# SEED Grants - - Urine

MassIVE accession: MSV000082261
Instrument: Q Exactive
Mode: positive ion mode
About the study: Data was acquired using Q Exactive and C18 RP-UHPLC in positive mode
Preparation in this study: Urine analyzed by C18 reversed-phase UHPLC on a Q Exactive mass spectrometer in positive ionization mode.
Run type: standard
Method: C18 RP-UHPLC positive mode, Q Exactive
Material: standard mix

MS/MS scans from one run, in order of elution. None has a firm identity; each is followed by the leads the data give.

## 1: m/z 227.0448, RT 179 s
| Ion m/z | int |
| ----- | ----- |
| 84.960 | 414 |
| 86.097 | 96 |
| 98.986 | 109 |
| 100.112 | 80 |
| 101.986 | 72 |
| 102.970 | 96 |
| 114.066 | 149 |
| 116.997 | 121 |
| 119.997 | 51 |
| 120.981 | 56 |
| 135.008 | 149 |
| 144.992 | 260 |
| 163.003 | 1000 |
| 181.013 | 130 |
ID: Formula: undetermined. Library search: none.

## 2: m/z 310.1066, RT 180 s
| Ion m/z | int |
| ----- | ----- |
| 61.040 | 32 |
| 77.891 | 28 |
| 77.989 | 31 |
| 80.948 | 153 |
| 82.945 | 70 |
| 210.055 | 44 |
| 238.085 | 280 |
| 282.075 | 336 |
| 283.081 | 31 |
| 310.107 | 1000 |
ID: Ion formula probably C13H21NNaO4S+. This ion alone may not settle the call.

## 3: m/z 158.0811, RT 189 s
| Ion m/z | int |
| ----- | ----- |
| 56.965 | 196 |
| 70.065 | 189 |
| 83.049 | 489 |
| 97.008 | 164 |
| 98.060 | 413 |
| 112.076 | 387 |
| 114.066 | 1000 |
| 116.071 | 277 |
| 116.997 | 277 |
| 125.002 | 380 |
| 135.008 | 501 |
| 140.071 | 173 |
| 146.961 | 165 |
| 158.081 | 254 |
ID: Ion C7H12NO3+, likely [M+H]+ of C7H11NO3; structure open.

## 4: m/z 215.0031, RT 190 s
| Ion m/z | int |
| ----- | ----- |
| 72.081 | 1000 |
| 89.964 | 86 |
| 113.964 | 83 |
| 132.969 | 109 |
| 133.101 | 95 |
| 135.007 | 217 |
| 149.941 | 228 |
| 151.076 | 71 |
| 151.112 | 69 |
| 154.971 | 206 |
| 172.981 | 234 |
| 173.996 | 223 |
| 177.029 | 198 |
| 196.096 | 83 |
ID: Formula: undetermined. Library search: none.

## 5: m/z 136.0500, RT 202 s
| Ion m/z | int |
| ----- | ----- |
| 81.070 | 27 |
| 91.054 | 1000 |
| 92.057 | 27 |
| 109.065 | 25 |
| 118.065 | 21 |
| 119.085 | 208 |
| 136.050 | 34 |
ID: Small ions: 91.054 C7H7+. Formula: undetermined. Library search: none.

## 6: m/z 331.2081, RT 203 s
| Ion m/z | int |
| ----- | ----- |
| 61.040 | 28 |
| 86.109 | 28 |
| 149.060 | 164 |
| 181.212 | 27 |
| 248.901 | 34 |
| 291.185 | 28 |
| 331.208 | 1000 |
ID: Composition C15H32NaO6+; not identified further. This ion alone may not settle the call.

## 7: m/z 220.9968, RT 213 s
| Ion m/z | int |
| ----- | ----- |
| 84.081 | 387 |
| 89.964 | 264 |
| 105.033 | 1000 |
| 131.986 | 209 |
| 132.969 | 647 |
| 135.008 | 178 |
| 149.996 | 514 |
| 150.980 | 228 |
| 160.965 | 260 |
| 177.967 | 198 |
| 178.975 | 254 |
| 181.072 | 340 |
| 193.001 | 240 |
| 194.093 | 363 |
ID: Mass differences fit CO to 193.001. Formula: undetermined. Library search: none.

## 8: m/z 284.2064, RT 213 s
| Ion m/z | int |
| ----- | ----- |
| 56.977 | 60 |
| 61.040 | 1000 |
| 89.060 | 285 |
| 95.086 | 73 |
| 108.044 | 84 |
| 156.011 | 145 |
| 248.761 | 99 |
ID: Small ions: 95.086 C7H11+. Formula: undetermined. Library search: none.

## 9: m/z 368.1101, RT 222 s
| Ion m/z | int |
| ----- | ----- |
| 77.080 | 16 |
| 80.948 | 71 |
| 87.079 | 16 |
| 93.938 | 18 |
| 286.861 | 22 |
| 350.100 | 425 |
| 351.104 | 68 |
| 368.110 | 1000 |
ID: Ion formula probably C18H19NNaO6+.
Peak assignments: 350.100: C18H17NNaO5+; 368.110: precursor

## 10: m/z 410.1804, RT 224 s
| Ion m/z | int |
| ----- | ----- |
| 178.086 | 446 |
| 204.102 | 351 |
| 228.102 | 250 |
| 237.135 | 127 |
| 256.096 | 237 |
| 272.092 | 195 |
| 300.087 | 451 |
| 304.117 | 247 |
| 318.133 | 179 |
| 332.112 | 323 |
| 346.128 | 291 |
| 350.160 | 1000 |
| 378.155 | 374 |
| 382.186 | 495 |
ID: Ion C20H28NO8+, likely [M+H]+ of C20H27NO8; structure open.
Peak assignments: 178.086: C10H12NO2+; 204.102: C12H14NO2+; 228.102: C14H14NO2+; 237.135: C13H19NO3+•; 304.117: C16H18NO5+; 318.133: C17H20NO5+; 332.112: C17H18NO6+; 346.128: C18H20NO6+; 350.160: C18H24NO6+; 378.155: C19H24NO7+; 382.186: C19H28NO7+

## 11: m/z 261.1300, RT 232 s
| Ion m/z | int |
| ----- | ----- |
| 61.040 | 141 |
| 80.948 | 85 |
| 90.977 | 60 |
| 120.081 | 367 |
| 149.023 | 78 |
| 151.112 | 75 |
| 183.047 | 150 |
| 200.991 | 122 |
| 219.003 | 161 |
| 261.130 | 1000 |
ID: Small ions: 151.112 C10H15O+. Formula: undetermined. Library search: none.

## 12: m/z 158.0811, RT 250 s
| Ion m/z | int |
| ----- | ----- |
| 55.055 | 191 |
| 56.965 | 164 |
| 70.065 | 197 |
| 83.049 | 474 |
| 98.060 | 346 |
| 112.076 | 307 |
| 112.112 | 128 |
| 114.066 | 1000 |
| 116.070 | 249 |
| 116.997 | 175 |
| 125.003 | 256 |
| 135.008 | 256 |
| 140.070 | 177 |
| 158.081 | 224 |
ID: Ion C7H12NO3+, likely [M+H]+ of C7H11NO3; structure open.

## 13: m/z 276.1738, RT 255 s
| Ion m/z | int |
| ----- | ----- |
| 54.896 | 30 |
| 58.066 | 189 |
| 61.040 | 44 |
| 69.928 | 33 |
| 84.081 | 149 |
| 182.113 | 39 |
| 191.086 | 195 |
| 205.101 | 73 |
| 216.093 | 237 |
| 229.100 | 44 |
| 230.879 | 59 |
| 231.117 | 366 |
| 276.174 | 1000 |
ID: [M+H]+ of C20H21N, probably cyclobenzaprine, CN(C)CCC=C1c2ccccc2C=Cc2ccccc21.
Peak assignments: 58.066: C3H8N+ dimethyliminium; 84.081: C5H10N+; 191.086: C15H11+; 205.101: C16H13+ (*C=C1c2ccccc2C=Cc2ccccc21); 216.093: C17H12+•; 231.117: C18H15+; 276.174: precursor
Candidates for C20H21N [M+H]+, with the chance of each: cyclobenzaprine, CN(C)CCC=C1c2ccccc2C=Cc2ccccc21: 72%; none of these: 28%

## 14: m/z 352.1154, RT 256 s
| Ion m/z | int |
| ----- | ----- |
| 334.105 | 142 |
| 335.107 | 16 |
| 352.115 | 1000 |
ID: Composition C18H19NNaO5+; not identified further. A better scan would help confirm this.
Peak assignments: 334.105: C18H17NNaO4+; 352.115: precursor

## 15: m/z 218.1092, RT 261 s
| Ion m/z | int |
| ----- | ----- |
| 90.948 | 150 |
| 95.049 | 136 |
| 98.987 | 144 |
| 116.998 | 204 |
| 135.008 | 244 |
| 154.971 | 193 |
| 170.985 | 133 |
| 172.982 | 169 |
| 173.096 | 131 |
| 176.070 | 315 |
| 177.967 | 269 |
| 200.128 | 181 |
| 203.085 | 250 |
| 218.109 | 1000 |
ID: Formula: undetermined. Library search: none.

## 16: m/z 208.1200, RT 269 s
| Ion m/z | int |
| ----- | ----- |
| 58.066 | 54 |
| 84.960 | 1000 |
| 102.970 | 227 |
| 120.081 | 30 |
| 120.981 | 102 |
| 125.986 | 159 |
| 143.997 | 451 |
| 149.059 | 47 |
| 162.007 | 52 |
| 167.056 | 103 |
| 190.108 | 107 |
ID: Small ions: 58.066 C3H8N+. Formula: undetermined. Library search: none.

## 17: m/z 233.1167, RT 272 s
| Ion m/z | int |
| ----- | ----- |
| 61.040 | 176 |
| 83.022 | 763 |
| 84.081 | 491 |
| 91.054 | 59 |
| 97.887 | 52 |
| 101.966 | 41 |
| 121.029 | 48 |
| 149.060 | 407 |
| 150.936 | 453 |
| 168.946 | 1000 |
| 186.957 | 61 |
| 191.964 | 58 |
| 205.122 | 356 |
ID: Mass differences fit CO to 205.122. Small ions: 91.054 C7H7+, 84.081 C5H10N+. Formula: undetermined. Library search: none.

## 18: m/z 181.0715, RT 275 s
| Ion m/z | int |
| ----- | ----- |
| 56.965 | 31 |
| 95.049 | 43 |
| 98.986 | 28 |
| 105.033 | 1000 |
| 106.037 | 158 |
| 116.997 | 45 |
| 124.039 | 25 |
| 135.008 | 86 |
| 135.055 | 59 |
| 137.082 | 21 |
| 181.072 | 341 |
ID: Composition C7H9N4O2+; not identified further.

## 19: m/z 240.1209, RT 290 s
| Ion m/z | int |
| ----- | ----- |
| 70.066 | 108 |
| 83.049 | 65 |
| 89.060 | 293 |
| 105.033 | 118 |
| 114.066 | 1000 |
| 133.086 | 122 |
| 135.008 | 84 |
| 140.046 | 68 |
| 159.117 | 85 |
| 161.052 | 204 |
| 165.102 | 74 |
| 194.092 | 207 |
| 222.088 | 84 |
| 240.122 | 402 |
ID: Small ions: 165.102 C9H13N2O+, 133.086 C6H13O3+, 89.060 C4H9O2+, 83.049 C5H7O+, 70.066 C4H8N+. Formula: undetermined. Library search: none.

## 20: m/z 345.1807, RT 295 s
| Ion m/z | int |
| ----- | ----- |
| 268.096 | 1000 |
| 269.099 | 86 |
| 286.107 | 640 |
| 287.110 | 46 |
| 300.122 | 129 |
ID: Ion formula probably C19H25N2O4+.
Peak assignments: 268.096: C16H14NO3+; 286.107: C16H16NO4+; 300.122: C17H18NO4+
Candidates for C19H21NO4 [M+NH4]+, with the chance of each: CCCOC(=O)c1cccc(N2C(=O)C3C4CCC(C4)C3C2=O)c1: 12%; CC(C)OC(=O)c1cccc(N2C(=O)C3C4CCC(C4)C3C2=O)c1: 8%; CC(C)OC(=O)c1cc2cc3c4c(c2oc1=O)CCCN4CCC3: 4%; none of these: 76%

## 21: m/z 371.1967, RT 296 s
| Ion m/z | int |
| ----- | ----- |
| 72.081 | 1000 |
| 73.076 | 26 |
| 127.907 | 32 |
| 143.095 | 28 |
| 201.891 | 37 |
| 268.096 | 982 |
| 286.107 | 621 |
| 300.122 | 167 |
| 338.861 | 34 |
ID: Formula candidates: C21H27N2O4+ (score 0.51, explains 82%). Top candidate: [M+H]+ of C21H26N2O4. Assuming C21H27N2O4+: fragments: 300.122 C17H18NO4+, 286.107 C16H16NO4+, 268.096 C16H14NO3+, 72.081 C4H10N+. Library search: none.

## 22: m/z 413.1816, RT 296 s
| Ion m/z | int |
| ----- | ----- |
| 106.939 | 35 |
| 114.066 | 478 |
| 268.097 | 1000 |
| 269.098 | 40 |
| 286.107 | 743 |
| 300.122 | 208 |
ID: Formula candidates: C21H25N4O5+ (score 0.59, explains 89%). Top candidate: [M+H]+ of C21H24N4O5. Assuming C21H25N4O5+: assigned ions: 300.122 C17H18NO4+, 286.107 C16H16NO4+, 268.097 C16H14NO3+, 114.066 C4H8N3O+. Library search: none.

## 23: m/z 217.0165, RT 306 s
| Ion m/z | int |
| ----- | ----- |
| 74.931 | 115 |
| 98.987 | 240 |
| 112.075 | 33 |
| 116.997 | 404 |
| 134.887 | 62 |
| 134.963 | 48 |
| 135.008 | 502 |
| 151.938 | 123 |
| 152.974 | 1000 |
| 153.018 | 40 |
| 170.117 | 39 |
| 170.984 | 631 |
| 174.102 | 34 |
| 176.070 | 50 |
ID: Reads as inorganic or metal-containing ion.

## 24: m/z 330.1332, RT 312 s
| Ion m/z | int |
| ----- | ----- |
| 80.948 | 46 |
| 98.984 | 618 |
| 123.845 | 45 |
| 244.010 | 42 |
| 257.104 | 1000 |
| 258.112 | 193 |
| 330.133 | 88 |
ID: Ion formula probably C18H20NO5+.
Peak assignments: 257.104: C15H15NO3+•; 258.112: C15H16NO3+; 330.133: precursor

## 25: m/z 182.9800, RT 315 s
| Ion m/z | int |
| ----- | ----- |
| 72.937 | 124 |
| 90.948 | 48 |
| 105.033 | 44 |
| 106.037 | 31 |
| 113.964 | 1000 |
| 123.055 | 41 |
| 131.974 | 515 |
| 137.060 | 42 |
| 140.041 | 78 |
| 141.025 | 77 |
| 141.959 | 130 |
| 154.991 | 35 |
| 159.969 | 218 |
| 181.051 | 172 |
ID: Reads as iron adduct ion (FeC6H9NS+).

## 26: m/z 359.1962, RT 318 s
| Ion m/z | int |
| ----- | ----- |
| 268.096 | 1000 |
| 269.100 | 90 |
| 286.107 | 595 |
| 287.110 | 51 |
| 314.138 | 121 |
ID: Ion formula probably C20H27N2O4+. Much of the strong signal is not assigned to this ion.

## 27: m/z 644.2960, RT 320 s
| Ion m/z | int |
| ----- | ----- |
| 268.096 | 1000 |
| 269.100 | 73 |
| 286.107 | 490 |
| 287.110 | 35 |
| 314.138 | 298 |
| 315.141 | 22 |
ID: Ion formula probably C36H42N3O8+. This ion alone may not settle the call.
Peak assignments: 268.096: C16H14NO3+; 286.107: C16H16NO4+; 314.138: C18H20NO4+

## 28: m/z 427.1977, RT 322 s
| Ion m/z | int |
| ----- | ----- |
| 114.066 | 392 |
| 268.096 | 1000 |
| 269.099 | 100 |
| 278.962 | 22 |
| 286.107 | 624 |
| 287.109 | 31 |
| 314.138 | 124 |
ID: Small ions: 114.066 C4H8N3O+. Formula candidates: C22H27N4O5+ (score 0.22, explains 79%). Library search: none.

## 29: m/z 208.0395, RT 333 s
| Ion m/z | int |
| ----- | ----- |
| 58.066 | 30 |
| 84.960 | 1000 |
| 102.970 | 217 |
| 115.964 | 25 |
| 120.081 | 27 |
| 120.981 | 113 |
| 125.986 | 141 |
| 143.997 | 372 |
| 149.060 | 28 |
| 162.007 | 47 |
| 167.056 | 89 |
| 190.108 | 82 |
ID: Reads as calcium adduct ion (CaC7H10N3O2+).
